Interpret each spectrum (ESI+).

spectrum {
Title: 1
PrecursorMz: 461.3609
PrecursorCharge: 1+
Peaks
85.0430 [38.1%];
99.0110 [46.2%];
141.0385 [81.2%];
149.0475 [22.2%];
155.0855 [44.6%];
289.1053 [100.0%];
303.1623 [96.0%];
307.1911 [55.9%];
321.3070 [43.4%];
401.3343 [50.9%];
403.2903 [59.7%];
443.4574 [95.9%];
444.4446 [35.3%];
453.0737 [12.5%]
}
Best ion formula, uncertain: C29H49O4+. This scan alone may not settle the call. Much of the strong signal is not assigned to this ion. Retention time: 78.0 min.

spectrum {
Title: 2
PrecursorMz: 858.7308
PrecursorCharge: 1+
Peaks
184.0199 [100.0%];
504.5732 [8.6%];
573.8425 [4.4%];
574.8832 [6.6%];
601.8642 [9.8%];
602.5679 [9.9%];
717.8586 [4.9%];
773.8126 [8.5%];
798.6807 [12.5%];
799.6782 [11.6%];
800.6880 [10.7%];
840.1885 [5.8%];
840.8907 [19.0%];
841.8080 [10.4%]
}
Best ion formula, uncertain: C50H101NO7P+. This ion alone may not settle the call. Much of the strong signal is not assigned to this ion. Retention time: 78.1 min.

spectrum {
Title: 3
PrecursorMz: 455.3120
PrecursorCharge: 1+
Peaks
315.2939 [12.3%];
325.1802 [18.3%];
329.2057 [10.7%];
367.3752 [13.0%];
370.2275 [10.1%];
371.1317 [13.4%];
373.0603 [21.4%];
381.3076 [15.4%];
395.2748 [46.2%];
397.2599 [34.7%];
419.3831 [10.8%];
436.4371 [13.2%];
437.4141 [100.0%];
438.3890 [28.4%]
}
Best ion formula, uncertain: C27H44NaO4+. This ion alone may not settle the call. Much of the strong signal is not assigned to this ion. Retention time: 78.1 min.

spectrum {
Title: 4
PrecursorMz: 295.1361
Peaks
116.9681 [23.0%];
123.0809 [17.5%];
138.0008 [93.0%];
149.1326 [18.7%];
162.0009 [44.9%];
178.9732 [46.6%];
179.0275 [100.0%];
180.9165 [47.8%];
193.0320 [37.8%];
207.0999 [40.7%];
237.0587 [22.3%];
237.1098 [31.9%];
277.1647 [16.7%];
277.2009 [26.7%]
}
By mass alone: 149.1326 C11H17+, 123.0809 C8H11O+. Retention time: 78.1 min.

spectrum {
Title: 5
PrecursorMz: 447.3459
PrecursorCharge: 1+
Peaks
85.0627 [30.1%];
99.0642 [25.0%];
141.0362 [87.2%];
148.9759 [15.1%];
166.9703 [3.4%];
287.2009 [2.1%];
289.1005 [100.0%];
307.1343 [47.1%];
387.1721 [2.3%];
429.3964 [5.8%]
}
Best ion formula, uncertain: C28H47O4+. This scan alone may not settle the call. Much of the strong signal is not assigned to this ion. Retention time: 78.2 min.

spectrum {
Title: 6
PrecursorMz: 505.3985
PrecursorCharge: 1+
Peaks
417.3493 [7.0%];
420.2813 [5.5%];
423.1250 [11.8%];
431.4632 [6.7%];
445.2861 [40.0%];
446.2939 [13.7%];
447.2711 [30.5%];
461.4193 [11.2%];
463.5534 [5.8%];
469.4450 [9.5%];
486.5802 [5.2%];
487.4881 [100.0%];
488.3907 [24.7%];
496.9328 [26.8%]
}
Best ion formula, uncertain: C30H53N2O4+. This scan alone may not settle the call. Much of the strong signal is not assigned to this ion. Retention time: 78.3 min.

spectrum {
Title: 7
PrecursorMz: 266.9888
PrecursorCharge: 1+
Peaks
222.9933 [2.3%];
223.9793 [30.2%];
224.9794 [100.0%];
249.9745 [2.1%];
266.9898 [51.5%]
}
Likely inorganic or metal-containing ion. Confidence 0.80. Retention time: 78.3 min.

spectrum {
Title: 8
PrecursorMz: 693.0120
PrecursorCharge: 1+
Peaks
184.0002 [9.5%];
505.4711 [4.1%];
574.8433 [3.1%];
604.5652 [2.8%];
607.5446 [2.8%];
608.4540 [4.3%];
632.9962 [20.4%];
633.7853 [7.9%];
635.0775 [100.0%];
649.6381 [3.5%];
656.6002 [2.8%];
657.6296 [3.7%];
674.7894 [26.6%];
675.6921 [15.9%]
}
Likely inorganic or metal-containing ion. This scan alone may not settle the call. Confidence 0.78. Retention time: 78.4 min.

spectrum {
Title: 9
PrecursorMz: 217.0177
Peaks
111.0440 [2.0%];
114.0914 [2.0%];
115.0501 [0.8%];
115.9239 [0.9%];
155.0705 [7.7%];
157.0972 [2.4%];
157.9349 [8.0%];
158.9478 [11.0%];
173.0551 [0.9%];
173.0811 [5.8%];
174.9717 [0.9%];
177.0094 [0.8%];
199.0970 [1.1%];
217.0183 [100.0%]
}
Not annotated. Retention time: 78.4 min.

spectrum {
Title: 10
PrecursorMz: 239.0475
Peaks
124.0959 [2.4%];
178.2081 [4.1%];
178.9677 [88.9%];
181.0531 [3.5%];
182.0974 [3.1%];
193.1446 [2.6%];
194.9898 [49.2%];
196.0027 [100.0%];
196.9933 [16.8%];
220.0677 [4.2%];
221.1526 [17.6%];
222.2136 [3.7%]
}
Likely inorganic or metal-containing ion. This scan alone may not settle the call. Confidence 0.78. Retention time: 78.5 min.

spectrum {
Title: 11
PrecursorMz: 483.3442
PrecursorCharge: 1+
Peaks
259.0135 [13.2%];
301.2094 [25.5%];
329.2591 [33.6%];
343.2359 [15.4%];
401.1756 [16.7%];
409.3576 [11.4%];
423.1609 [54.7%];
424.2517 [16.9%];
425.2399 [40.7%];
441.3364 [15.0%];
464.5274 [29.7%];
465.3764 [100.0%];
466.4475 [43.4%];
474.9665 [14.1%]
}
Best ion formula, uncertain: C29H48NaO4+. This scan alone may not settle the call. Retention time: 78.6 min.

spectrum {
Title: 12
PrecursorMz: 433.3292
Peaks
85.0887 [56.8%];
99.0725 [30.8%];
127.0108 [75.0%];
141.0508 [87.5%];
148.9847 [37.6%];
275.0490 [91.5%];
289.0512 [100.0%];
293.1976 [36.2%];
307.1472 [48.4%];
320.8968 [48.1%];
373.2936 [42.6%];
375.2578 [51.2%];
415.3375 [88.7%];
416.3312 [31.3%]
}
Best ion formula, uncertain: C27H45O4+. This scan alone may not settle the call. Much of the strong signal is not assigned to this ion. Retention time: 78.7 min.

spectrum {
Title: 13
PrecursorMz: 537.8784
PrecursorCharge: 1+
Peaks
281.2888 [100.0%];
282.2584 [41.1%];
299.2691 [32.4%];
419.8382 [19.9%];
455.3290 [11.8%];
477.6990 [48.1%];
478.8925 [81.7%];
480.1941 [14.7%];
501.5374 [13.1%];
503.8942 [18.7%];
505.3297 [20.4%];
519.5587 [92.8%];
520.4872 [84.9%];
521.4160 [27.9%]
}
Likely inorganic or metal-containing ion. This scan alone may not settle the call. Confidence 0.78. Retention time: 78.7 min.

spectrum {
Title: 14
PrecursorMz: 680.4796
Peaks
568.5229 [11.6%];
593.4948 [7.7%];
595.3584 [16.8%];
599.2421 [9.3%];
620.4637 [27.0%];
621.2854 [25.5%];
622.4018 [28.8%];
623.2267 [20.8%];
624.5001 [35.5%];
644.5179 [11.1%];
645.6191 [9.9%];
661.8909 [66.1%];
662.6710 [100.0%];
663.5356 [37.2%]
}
Best ion formula, uncertain: C42H67NO4P+. This ion alone may not settle the call. Retention time: 78.9 min.

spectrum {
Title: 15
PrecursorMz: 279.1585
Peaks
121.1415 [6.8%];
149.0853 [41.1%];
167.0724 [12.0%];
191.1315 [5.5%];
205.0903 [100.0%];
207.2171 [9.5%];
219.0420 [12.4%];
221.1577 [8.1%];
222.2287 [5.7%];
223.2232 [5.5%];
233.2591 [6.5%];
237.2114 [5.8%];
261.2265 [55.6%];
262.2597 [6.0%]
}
The ion is C16H23O4+. This scan alone may not settle the call. Much of the strong signal is not assigned to this ion. Retention time: 79.0 min.

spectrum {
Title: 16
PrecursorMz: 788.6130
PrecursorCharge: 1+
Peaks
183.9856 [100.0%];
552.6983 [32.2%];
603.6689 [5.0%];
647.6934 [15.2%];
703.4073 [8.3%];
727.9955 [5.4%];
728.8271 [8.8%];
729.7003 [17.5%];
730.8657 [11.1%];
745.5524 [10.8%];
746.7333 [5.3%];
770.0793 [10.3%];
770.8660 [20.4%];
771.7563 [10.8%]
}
Best ion formula, uncertain: C44H87NO8P+. This scan alone may not settle the call. Much of the strong signal is not assigned to this ion. Retention time: 79.1 min.

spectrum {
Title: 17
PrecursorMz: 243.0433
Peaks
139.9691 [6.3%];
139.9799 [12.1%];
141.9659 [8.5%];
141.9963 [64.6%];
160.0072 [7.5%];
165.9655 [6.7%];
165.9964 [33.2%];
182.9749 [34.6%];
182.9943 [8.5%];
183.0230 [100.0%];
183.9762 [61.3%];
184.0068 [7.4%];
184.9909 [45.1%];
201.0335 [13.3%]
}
Neutral losses: C2H2O to 201.0335, C2H4O2 to 183.0230. Retention time: 79.1 min.

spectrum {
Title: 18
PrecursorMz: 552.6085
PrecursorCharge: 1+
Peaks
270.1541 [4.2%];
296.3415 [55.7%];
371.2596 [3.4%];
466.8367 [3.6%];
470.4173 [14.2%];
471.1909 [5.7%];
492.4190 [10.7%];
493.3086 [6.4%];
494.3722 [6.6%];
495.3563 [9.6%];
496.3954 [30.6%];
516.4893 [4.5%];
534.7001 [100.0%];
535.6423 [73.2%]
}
Best ion formula, uncertain: C37H78NO+. This scan alone may not settle the call. Retention time: 79.1 min.

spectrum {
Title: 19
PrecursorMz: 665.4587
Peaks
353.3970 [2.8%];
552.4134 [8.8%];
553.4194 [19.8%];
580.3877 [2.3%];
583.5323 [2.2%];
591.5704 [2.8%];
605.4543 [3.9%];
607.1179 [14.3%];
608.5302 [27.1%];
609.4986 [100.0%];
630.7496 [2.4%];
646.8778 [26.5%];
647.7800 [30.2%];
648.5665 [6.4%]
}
Best ion formula, uncertain: C42H64O4P+. What was isolated is the M+2 isotope of that ion. Retention time: 79.1 min.

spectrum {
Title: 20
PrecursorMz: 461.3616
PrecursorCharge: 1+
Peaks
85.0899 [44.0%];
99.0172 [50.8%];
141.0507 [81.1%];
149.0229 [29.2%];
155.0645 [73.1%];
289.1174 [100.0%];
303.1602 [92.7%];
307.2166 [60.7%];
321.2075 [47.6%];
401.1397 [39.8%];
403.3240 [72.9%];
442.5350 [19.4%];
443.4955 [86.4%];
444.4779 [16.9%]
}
Best ion formula, uncertain: C29H49O4+. This scan alone may not settle the call. Much of the strong signal is not assigned to this ion. Retention time: 79.2 min.

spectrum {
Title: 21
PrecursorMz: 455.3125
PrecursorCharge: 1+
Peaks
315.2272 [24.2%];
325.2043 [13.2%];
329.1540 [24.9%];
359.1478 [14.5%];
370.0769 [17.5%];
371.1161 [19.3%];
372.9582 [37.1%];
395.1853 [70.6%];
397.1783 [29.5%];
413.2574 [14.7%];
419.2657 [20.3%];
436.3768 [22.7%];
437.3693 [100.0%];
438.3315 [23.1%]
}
Best ion formula, uncertain: C27H44NaO4+. This ion alone may not settle the call. Much of the strong signal is not assigned to this ion. Retention time: 79.2 min.

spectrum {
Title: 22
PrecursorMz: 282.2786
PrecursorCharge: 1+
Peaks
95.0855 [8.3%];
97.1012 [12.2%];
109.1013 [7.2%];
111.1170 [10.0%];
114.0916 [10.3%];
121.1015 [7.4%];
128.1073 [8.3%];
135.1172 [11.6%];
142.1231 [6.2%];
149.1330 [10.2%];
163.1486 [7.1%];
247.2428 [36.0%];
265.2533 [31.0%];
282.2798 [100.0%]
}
Tentatively the lipid FA 18:1 amide (C18H35NO, [M+H]+). Confidence 0.61. Retention time: 79.3 min.
Annotated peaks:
- 95.0855: C7H11+
- 97.1012: C7H13+
- 109.1013: C8H13+
- 111.1170: C8H15+
- 114.0916: C6H12NO+
- 121.1015: C9H13+
- 128.1073: C7H14NO+
- 135.1172: C10H15+
- 142.1231: C8H16NO+
- 149.1330: C11H17+
- 247.2428: C18H31+ (loss of H2O + NH3)
- 265.2533: C18H33O+ (loss of NH3)
- 282.2798: precursor

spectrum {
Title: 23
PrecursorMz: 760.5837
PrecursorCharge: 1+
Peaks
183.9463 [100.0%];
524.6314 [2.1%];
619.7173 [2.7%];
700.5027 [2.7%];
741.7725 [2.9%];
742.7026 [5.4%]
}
Best ion formula, uncertain: C42H83NO8P+. This scan alone may not settle the call. Much of the strong signal is not assigned to this ion. Retention time: 79.4 min.

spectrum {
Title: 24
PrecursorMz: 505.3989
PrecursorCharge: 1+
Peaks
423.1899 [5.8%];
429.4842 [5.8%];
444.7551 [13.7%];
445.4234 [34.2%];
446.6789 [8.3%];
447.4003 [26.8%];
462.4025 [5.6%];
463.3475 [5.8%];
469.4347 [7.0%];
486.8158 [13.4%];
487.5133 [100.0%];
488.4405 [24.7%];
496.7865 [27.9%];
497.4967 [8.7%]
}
Best ion formula, uncertain: C30H53N2O4+. This scan alone may not settle the call. Much of the strong signal is not assigned to this ion. Retention time: 79.4 min.

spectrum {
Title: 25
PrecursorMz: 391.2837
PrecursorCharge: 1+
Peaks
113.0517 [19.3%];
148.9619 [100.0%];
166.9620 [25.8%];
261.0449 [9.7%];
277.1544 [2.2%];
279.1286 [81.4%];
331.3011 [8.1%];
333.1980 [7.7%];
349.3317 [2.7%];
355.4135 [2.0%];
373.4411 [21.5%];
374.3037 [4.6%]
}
Best ion formula, uncertain: C24H39O4+. This scan alone may not settle the call. Much of the strong signal is not assigned to this ion. Retention time: 79.5 min.

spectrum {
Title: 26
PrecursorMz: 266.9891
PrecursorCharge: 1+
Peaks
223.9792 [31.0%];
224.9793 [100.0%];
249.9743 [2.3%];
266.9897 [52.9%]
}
Likely inorganic or metal-containing ion. Confidence 0.80. Retention time: 79.5 min.

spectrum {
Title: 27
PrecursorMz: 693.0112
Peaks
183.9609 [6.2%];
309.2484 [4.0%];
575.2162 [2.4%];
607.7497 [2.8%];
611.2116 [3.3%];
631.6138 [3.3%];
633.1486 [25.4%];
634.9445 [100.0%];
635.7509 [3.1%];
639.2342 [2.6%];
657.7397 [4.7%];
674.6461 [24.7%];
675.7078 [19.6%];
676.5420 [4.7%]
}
Likely inorganic or metal-containing ion. Confidence 0.65. Retention time: 79.5 min.

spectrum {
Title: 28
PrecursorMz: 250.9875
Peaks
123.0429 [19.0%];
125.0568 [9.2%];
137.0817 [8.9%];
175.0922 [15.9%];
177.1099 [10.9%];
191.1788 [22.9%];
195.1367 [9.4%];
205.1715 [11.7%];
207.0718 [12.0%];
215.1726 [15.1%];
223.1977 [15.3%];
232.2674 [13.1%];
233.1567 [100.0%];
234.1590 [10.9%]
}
Likely inorganic or metal-containing ion. This scan alone may not settle the call. Confidence 0.78. Retention time: 79.6 min.

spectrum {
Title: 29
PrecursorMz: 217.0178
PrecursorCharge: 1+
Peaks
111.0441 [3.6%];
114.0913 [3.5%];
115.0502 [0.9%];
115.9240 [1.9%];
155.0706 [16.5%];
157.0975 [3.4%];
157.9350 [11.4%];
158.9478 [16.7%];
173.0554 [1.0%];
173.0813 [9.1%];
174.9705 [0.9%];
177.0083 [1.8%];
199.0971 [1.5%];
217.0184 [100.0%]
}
No confident match or formula. Retention time: 79.6 min.

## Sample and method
Organism or sample type: Homo sapiens
Instrument: LTQ Orbitrap Velos
Method: lipidomics, positive mode
Treatment: icMERS-CoV infection
Time: 7 hours
Material: Calu-3 2B4 cells
Dataset: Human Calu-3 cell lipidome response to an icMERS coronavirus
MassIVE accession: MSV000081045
